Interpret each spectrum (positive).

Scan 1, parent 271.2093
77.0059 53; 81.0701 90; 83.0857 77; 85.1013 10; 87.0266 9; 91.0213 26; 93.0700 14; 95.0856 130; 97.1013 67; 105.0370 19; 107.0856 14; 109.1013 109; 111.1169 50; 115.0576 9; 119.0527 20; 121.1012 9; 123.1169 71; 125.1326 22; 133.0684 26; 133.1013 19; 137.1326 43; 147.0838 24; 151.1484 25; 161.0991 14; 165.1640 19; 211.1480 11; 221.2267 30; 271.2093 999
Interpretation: Ion C16H31OS+, likely [M+H]+ of C16H30OS; structure open. (p = 0.88). Elutes at 633 s.
Peak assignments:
- 77.0059 C2H5OS+
- 81.0701 C6H9+
- 83.0857 C6H11+
- 85.1013 C6H13+
- 87.0266 C4H7S+
- 91.0213 C3H7OS+
- 93.0700 C7H9+
- 95.0856 C7H11+
- 97.1013 C7H13+
- 105.0370 C4H9OS+
- 107.0856 C8H11+
- 109.1013 C8H13+
- 111.1169 C8H15+
- 115.0576 C6H11S+
- 119.0527 C5H11OS+
- 123.1169 C9H15+
- 125.1326 C9H17+
- 133.0684 C6H13OS+
- 137.1326 C10H17+
- 147.0838 C7H15OS+
- 151.1484 C11H19+
- 161.0991 C8H17OS+
- 165.1640 C12H21+
- 221.2267 C16H29+ loss of H2OS
- 271.2093 C16H31OS+ (precursor)

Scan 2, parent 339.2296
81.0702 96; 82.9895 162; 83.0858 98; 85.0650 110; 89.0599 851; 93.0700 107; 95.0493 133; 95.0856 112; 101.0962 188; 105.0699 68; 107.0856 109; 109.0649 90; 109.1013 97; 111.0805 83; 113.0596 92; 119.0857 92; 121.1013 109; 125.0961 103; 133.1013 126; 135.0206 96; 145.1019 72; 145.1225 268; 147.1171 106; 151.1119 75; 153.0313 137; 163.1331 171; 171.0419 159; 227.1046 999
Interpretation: Tentative composition C16H36O5P+. (p = 0.88). Elutes at 632 s.
Peak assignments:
- 81.0702 C6H9+
- 82.9895 H4O3P+
- 83.0858 C6H11+
- 85.0650 C5H9O+
- 89.0599 C4H9O2+
- 93.0700 C7H9+
- 95.0493 C6H7O+
- 95.0856 C7H11+
- 101.0962 C6H13O+
- 105.0699 C8H9+
- 107.0856 C8H11+
- 109.0649 C7H9O+
- 109.1013 C8H13+
- 111.0805 C7H11O+
- 113.0596 C6H9O2+
- 119.0857 C9H11+
- 135.0206 C4H8O3P+
- 145.1225 C8H17O2+
- 147.1171 C11H15+
- 151.1119 C10H15O+
- 153.0313 C4H10O4P+
- 171.0419 C4H12O5P+
- 227.1046 C8H20O5P+

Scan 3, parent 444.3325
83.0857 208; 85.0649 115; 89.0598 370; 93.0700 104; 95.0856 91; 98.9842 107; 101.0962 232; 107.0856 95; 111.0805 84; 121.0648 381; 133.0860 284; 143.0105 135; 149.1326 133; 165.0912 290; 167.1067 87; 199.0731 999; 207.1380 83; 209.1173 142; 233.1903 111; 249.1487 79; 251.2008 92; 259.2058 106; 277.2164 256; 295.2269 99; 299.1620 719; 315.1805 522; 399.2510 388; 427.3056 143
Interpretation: Ion formula C24H46NO6+; adduct and structure open. (p = 0.99). Elutes at 629 s.
Peak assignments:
- 83.0857 C6H11+
- 85.0649 C5H9O+
- 93.0700 C7H9+
- 95.0856 C7H11+
- 101.0962 C6H13O+
- 107.0856 C8H11+
- 111.0805 C7H11O+
- 121.0648 C8H9O+
- 149.1326 C11H17+
- 207.1380 C13H19O2+
- 209.1173 C12H17O3+
- 233.1903 C16H25O+
- 251.2008 C16H27O2+
- 295.2269 C18H31O3+
- 315.1805 C16H27O6+
- 427.3056 C24H43O6+ loss of NH3

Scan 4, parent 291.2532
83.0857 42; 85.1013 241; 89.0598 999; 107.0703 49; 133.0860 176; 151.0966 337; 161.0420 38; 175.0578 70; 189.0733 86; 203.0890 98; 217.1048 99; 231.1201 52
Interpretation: Tentatively 2-[2-(2-decoxyethoxy)ethoxy]ethanol, CCCCCCCCCCOCCOCCOCCO or a related isomer (C16H34O4, [M+H]+). Likely class: Organooxygen compounds. (p = 0.54). Elutes at 626 s.
Peak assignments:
- 83.0857 C6H11+
- 85.1013 C6H13+
- 107.0703 C4H11O3+
- 151.0966 C6H15O4+
Candidates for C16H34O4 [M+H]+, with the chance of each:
- 2-[2-(2-decoxyethoxy)ethoxy]ethanol, CCCCCCCCCCOCCOCCOCCO 0.54
- 2-[2-[2-(8-methylnonoxy)ethoxy]ethoxy]ethanol, CC(C)CCCCCCCOCCOCCOCCO 0.07
- 2-[2-[2-(3-methylnonoxy)ethoxy]ethoxy]ethanol, CCCCCCC(C)CCOCCOCCOCCO 0.03
- 2-[2-[2-(7-methylnonoxy)ethoxy]ethoxy]ethanol, CCC(C)CCCCCCOCCOCCOCCO 0.03
- something else 0.33

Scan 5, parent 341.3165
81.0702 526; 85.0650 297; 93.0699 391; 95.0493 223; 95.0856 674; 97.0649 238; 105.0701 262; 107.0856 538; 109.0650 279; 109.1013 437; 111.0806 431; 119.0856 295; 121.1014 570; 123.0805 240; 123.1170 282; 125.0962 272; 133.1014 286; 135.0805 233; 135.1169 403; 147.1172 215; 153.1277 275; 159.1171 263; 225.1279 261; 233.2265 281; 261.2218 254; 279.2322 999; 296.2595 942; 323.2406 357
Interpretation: Tentative composition C20H41N2O2+. Another ion of the same compound would help confirm this. (p = 0.76). Elutes at 623 s.
Peak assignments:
- 81.0702 C6H9+
- 85.0650 C5H9O+
- 93.0699 C7H9+
- 95.0493 C6H7O+
- 95.0856 C7H11+
- 97.0649 C6H9O+
- 105.0701 C8H9+
- 107.0856 C8H11+
- 109.0650 C7H9O+
- 109.1013 C8H13+
- 111.0806 C7H11O+
- 119.0856 C9H11+
- 123.1170 C9H15+
- 135.1169 C10H15+
- 147.1172 C11H15+
- 153.1277 C10H17O+
- 159.1171 C12H15+
- 233.2265 C17H29+
- 296.2595 C18H34NO2+ loss of C2H7N

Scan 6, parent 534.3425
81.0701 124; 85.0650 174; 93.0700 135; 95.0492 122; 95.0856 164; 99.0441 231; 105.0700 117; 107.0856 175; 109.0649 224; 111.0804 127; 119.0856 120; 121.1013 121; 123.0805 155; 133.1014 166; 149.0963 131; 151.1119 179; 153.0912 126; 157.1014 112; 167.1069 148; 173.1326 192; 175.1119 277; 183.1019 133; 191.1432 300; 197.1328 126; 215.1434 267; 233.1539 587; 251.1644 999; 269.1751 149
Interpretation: Ion C30H48NO7+, likely [M+NH4]+ of C30H44O7; structure open. (p = 0.86). Elutes at 635 s.
Peak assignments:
- 81.0701 C6H9+
- 85.0650 C5H9O+
- 93.0700 C7H9+
- 95.0492 C6H7O+
- 95.0856 C7H11+
- 99.0441 C5H7O2+
- 105.0700 C8H9+
- 107.0856 C8H11+
- 109.0649 C7H9O+
- 111.0804 C7H11O+
- 119.0856 C9H11+
- 151.1119 C10H15O+
- 157.1014 C12H13+
- 173.1326 C13H17+
- 175.1119 C12H15O+
- 183.1019 C10H15O3+
- 191.1432 C13H19O+
- 197.1328 C15H17+
- 215.1434 C15H19O+
- 233.1539 C15H21O2+
- 251.1644 C15H23O3+
- 269.1751 C15H25O4+

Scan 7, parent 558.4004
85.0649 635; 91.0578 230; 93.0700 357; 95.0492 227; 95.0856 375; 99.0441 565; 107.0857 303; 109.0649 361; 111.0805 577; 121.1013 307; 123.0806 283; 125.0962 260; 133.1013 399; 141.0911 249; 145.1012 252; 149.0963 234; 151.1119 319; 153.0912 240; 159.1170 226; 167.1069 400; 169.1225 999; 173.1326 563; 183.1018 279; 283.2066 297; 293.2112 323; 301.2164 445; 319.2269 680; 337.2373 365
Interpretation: Tentative composition C30H56NO8+. (p = 0.75). Elutes at 625 s.
Peak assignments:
- 85.0649 C5H9O+
- 93.0700 C7H9+
- 95.0492 C6H7O+
- 95.0856 C7H11+
- 99.0441 C5H7O2+
- 107.0857 C8H11+
- 109.0649 C7H9O+
- 111.0805 C7H11O+
- 141.0911 C8H13O2+
- 151.1119 C10H15O+
- 159.1170 C12H15+
- 169.1225 C10H17O2+
- 173.1326 C13H17+
- 183.1018 C10H15O3+
- 283.2066 C20H27O+
- 293.2112 C18H29O3+
- 301.2164 C20H29O2+
- 337.2373 C20H33O4+

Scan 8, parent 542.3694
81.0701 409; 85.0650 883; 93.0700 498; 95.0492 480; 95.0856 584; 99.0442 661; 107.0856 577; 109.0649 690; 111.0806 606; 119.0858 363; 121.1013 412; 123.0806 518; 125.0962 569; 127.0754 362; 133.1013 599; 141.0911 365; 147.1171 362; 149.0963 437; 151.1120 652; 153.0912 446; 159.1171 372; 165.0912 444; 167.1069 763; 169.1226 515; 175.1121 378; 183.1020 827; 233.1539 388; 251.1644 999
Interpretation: Ion C29H52NO8+, likely [M+NH4]+ of C29H48O8; structure open. (p = 0.84). Elutes at 631 s.
Peak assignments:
- 81.0701 C6H9+
- 85.0650 C5H9O+
- 93.0700 C7H9+
- 95.0492 C6H7O+
- 95.0856 C7H11+
- 99.0442 C5H7O2+
- 107.0856 C8H11+
- 109.0649 C7H9O+
- 111.0806 C7H11O+
- 119.0858 C9H11+
- 141.0911 C8H13O2+
- 147.1171 C11H15+
- 151.1120 C10H15O+
- 159.1171 C12H15+
- 169.1226 C10H17O2+
- 175.1121 C12H15O+
- 183.1020 C10H15O3+
- 233.1539 C15H21O2+
- 251.1644 C15H23O3+

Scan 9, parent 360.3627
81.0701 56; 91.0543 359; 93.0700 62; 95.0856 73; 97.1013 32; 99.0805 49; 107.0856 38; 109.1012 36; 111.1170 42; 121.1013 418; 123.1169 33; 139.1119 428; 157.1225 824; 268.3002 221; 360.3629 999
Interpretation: Ion formula C25H46N+; adduct and structure open. Elutes at 625 s.

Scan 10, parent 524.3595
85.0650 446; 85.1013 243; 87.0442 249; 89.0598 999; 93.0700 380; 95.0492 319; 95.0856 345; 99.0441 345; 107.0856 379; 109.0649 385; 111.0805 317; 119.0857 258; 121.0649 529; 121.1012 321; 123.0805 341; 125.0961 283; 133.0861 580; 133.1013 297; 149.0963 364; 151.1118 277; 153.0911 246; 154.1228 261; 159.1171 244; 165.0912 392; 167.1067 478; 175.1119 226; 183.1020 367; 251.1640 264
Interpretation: Ion formula C29H50NO7+; adduct and structure open. A better scan would help confirm this. (p = 0.93). Elutes at 634 s.
Peak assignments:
- 85.0650 C5H9O+
- 85.1013 C6H13+
- 87.0442 C4H7O2+
- 93.0700 C7H9+
- 95.0492 C6H7O+
- 95.0856 C7H11+
- 99.0441 C5H7O2+
- 107.0856 C8H11+
- 109.0649 C7H9O+
- 111.0805 C7H11O+
- 119.0857 C9H11+
- 121.0649 C8H9O+
- 151.1118 C10H15O+
- 154.1228 C9H16NO+
- 159.1171 C12H15+
- 175.1119 C12H15O+
- 183.1020 C10H15O3+
- 251.1640 C15H23O3+

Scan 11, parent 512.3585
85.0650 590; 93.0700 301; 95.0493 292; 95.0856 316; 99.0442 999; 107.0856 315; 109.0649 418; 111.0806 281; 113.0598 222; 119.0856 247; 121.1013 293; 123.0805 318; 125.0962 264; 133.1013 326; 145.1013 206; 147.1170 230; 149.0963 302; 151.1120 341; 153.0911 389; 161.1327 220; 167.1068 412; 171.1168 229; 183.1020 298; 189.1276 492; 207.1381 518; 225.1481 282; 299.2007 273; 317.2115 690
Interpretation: Ion C28H50NO7+, likely [M+NH4]+ of C28H46O7; structure open. (p = 0.88). Elutes at 631 s.
Peak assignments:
- 85.0650 C5H9O+
- 93.0700 C7H9+
- 95.0493 C6H7O+
- 95.0856 C7H11+
- 99.0442 C5H7O2+
- 107.0856 C8H11+
- 109.0649 C7H9O+
- 111.0806 C7H11O+
- 113.0598 C6H9O2+
- 119.0856 C9H11+
- 147.1170 C11H15+
- 151.1120 C10H15O+
- 161.1327 C12H17+
- 171.1168 C13H15+
- 183.1020 C10H15O3+
- 189.1276 C13H17O+
- 207.1381 C13H19O2+
- 225.1481 C13H21O3+

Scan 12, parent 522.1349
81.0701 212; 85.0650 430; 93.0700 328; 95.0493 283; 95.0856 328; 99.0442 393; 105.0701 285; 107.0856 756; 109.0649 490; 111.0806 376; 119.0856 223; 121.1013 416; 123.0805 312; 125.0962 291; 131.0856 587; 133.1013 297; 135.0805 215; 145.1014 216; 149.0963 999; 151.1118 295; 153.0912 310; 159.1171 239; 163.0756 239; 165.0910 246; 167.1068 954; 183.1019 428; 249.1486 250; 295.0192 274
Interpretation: Small ions: 159.1171 C12H15+, 151.1118 C10H15O+, 131.0856 C10H11+, 119.0856 C9H11+, 111.0806 C7H11O+, 109.0649 C7H9O+, 107.0856 C8H11+, 105.0701 C8H9+, 99.0442 C5H7O2+, 95.0856 C7H11+, 95.0493 C6H7O+, 93.0700 C7H9+, 85.0650 C5H9O+, 81.0701 C6H9+. Ranked ion formulas (unconfirmed): C22H24N3O12+ 0.08. Elutes at 627 s.

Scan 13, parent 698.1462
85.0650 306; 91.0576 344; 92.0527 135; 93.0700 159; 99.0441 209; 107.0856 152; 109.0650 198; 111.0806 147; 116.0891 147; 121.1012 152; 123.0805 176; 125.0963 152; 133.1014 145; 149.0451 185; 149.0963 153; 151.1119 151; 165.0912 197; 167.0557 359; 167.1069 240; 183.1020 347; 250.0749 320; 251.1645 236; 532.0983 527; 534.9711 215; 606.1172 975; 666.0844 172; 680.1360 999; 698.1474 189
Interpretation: Tentative composition C34H33ClNO11S+. (p = 0.54). Elutes at 624 s.
Peak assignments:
- 85.0650 C5H9O+
- 91.0576 C4H11S+
- 92.0527 C3H10NS+
- 93.0700 C7H9+
- 99.0441 C5H7O2+
- 107.0856 C8H11+
- 109.0650 C7H9O+
- 111.0806 C7H11O+
- 149.0451 C5H9O5+
- 151.1119 C10H15O+
- 167.0557 C5H11O6+
- 183.1020 C10H15O3+
- 250.0749 C9H16NO5S+
- 251.1645 C15H23O3+
- 532.0983 C29H23ClNO5S+
- 606.1172 C31H25ClNO10+ loss of C3H8OS
- 680.1360 C34H31ClNO10S+ loss of H2O
- 698.1474 C34H33ClNO11S+ (precursor)

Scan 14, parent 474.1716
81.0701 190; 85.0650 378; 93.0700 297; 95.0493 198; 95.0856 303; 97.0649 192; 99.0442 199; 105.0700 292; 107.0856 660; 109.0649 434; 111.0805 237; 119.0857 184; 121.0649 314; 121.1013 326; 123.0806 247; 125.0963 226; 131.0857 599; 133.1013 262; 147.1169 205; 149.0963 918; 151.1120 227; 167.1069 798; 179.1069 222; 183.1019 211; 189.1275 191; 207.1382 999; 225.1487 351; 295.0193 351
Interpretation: Small ions: 151.1120 C10H15O+, 147.1169 C11H15+, 131.0857 C10H11+, 121.0649 C8H9O+, 119.0857 C9H11+, 111.0805 C7H11O+, 109.0649 C7H9O+, 107.0856 C8H11+, 105.0700 C8H9+, 99.0442 C5H7O2+, 97.0649 C6H9O+, 95.0856 C7H11+, 95.0493 C6H7O+, 93.0700 C7H9+, 85.0650 C5H9O+, 81.0701 C6H9+. Elutes at 632 s.

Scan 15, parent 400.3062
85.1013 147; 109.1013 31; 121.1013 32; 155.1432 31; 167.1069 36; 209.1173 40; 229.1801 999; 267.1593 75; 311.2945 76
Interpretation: Tentative composition C22H42NO5+. (p = 0.84). Elutes at 628 s.
Peak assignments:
- 85.1013 C6H13+
- 209.1173 C12H17O3+
- 229.1801 C13H25O3+
- 311.2945 C20H39O2+ loss of C2H3NO3

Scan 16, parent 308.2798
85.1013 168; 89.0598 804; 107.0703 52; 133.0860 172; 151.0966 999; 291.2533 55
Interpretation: Tentatively 2-[2-(2-decoxyethoxy)ethoxy]ethanol, CCCCCCCCCCOCCOCCOCCO or a related isomer (C16H34O4, [M+NH4]+). (p = 0.56). Elutes at 626 s.
Peak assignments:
- 85.1013 C6H13+
- 107.0703 C4H11O3+
- 151.0966 C6H15O4+
- 291.2533 C16H35O4+ loss of NH3
Candidates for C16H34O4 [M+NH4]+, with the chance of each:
- 2-[2-(2-decoxyethoxy)ethoxy]ethanol, CCCCCCCCCCOCCOCCOCCO 0.56
- 2-[2-[2-(8-methylnonoxy)ethoxy]ethoxy]ethanol, CC(C)CCCCCCCOCCOCCOCCO 0.11
- something else 0.33

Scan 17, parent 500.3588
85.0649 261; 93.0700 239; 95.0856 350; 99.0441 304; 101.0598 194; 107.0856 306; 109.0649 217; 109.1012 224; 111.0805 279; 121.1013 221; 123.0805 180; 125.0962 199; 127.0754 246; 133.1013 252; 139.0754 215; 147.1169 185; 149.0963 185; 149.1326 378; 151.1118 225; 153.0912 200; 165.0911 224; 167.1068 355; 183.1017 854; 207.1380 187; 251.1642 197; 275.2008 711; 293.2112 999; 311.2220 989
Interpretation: Ion C27H50NO7+, likely [M+NH4]+ of C27H46O7; structure open. (p = 0.85). Elutes at 627 s.
Peak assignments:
- 85.0649 C5H9O+
- 93.0700 C7H9+
- 95.0856 C7H11+
- 99.0441 C5H7O2+
- 101.0598 C5H9O2+
- 107.0856 C8H11+
- 109.0649 C7H9O+
- 109.1012 C8H13+
- 111.0805 C7H11O+
- 147.1169 C11H15+
- 149.1326 C11H17+
- 151.1118 C10H15O+
- 183.1017 C10H15O3+
- 207.1380 C13H19O2+
- 251.1642 C15H23O3+
- 293.2112 C18H29O3+
- 311.2220 C18H31O4+

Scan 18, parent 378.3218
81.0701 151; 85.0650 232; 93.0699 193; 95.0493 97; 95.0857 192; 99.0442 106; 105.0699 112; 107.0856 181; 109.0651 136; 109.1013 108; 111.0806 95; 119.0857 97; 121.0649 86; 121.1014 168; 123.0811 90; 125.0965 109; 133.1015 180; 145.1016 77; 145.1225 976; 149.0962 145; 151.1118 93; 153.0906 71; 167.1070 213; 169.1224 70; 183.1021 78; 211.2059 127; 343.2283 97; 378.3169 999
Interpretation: Ranked ion formulas (unconfirmed): C20H44NO5+ 0.72. If C20H44NO5+: main product ions: 183.1021 C10H15O3+, 169.1224 C10H17O2+, 151.1118 C10H15O+, 145.1225 C8H17O2+, 121.0649 C8H9O+, 119.0857 C9H11+, 111.0806 C7H11O+, 109.1013 C8H13+, 109.0651 C7H9O+, 107.0856 C8H11+, 105.0699 C8H9+, 99.0442 C5H7O2+, 95.0857 C7H11+, 95.0493 C6H7O+, 93.0699 C7H9+, 85.0650 C5H9O+, 81.0701 C6H9+. Elutes at 624 s.

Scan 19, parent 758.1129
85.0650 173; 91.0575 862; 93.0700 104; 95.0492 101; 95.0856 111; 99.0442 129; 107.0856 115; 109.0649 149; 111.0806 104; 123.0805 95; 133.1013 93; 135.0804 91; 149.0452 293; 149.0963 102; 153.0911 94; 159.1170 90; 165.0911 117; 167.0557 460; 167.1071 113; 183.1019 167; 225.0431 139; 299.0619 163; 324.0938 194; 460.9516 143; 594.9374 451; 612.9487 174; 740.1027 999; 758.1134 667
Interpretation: Losses from the precursor: H2O to 740.1027. Small ions: 159.1170 C12H15+, 111.0806 C7H11O+, 109.0649 C7H9O+, 107.0856 C8H11+, 99.0442 C5H7O2+, 95.0856 C7H11+, 95.0492 C6H7O+, 93.0700 C7H9+, 85.0650 C5H9O+. Elutes at 628 s.

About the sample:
Source given for the study: environmental samples
Mass spectrometer: Q Exactive
Study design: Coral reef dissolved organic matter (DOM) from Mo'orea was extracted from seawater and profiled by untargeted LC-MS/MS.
Method: Q Exactive LC-MS/MS, PPL extract
Material: seawater DOM (PPL extract)
Setting: coral reef, Mo'orea
Study: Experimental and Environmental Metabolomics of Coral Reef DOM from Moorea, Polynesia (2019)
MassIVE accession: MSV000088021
